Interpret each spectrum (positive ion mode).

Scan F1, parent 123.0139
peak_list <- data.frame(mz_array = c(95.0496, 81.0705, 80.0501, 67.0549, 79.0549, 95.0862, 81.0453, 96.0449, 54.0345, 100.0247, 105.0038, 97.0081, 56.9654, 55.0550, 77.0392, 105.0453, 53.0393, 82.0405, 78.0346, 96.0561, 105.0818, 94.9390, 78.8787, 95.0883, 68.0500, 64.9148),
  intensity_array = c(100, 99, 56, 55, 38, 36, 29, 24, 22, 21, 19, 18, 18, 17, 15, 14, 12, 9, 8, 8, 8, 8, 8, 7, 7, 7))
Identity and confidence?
Mass differences fit H2O to 105.0038. Small ions: 78.0346 C5H4N+, 77.0392 C6H5+. Observed at 4.4 min.

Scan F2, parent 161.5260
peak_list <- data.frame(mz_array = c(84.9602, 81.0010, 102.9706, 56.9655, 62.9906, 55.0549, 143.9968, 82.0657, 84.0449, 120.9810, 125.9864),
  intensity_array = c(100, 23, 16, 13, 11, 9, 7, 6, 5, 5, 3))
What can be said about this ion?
Not annotated. Observed at 4.3 min.

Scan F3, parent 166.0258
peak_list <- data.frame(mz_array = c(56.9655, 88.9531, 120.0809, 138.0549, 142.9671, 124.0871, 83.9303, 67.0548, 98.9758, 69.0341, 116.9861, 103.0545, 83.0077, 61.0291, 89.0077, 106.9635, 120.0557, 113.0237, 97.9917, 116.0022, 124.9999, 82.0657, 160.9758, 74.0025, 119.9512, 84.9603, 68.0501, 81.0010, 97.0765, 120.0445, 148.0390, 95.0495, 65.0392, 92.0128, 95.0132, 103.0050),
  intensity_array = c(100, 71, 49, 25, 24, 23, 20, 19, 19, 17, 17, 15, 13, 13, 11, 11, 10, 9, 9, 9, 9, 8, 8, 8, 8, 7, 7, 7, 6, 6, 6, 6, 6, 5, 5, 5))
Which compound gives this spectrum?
Small ions: 113.0237 C5H5O3+, 95.0495 C6H7O+, 95.0132 C5H3O2+, 82.0657 C5H8N+, 69.0341 C4H5O+, 68.0501 C4H6N+, 61.0291 C2H5O2+. Observed at 4.5 min.

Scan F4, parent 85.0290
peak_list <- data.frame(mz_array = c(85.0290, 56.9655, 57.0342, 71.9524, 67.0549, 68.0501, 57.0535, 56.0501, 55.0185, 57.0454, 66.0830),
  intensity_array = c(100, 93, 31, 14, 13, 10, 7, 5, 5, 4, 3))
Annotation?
Likely formula C4H4O2 ([M+H]+, ion C4H5O2+). Observed at 4.3 min.

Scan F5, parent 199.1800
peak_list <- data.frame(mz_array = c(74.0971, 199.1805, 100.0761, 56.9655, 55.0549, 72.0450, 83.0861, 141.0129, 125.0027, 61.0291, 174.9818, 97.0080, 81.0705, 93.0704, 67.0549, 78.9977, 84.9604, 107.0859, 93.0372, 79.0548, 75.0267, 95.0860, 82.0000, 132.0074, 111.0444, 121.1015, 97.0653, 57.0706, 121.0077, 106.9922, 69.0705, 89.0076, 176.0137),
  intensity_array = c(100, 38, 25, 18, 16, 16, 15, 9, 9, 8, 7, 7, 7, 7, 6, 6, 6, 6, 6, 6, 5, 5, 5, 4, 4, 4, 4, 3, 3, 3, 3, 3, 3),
  assignment = c("C4H12N+", "precursor", "C5H10NO+ (C6H13N lost)", NA, "C4H7+", "C3H6NO+", "C6H11+", NA, NA, NA, NA, NA, "C6H9+", "C7H9+", "C5H7+", NA, NA, "C8H11+ (C3H12N2O lost)", NA, "C6H7+", NA, "C7H11+", NA, NA, NA, NA, NA, NA, NA, NA, NA, NA, NA))
What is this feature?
Tentative composition C11H23N2O+. (p = 0.59). Observed at 4.4 min.
Candidates for C11H22N2O [M+H]+, with the chance of each: 3-cyclohexyl-1,1-diethylurea, CCN(CC)C(=O)NC1CCCCC1 (0.21); 1-butyl-3-cyclohexylurea, CCCCNC(=O)NC1CCCCC1 (0.04); other (0.75)

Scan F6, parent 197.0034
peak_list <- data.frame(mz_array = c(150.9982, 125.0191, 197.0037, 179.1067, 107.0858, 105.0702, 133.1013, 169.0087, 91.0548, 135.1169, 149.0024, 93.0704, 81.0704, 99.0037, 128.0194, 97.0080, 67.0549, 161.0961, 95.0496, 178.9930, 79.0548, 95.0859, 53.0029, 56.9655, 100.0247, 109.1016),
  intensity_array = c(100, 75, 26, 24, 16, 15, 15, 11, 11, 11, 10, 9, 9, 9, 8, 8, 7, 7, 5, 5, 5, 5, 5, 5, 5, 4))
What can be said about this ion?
Mass differences fit CO to 169.0087, CH2O2 to 150.9982. Observed at 4.3 min.

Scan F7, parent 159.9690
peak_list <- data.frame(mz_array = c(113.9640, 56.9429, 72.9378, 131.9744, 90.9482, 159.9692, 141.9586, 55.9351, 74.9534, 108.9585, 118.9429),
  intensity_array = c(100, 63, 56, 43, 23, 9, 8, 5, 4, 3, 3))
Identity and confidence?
Likely inorganic or metal-containing ion. (p = 0.80). Observed at 4.5 min.

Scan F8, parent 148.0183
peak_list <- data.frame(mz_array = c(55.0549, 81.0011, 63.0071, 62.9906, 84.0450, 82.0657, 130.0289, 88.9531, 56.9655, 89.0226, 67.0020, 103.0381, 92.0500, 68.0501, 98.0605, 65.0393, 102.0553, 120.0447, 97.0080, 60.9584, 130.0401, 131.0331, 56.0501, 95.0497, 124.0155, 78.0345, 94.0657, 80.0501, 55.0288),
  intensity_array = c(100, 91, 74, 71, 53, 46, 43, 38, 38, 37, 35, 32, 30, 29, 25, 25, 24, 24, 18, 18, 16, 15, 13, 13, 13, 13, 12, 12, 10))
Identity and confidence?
Small ions: 84.0450 C4H6NO+, 80.0501 C5H6N+, 68.0501 C4H6N+, 65.0393 C5H5+, 56.0501 C3H6N+, 55.0549 C4H7+, 55.0288 C2H3N2+. Possible markers: 84.0450 (glutamate or glutamine fragment). Observed at 4.2 min.

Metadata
Organism or sample type: Arabidopsis thaliana
Instrument: Q Exactive
Study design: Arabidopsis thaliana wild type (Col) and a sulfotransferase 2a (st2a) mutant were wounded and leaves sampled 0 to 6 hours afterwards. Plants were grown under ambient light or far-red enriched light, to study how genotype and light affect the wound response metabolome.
Run details: extract: methanol-water (1:1); method: C18 reverse phase, positive ESI, Q Exactive; setting: ambient light; material: leaves; genotype: sulfotransferase 2a mutant; time: 3 h after wounding; treatment: wounding
Title: Athaliana WT mutant 0-6h positive mode
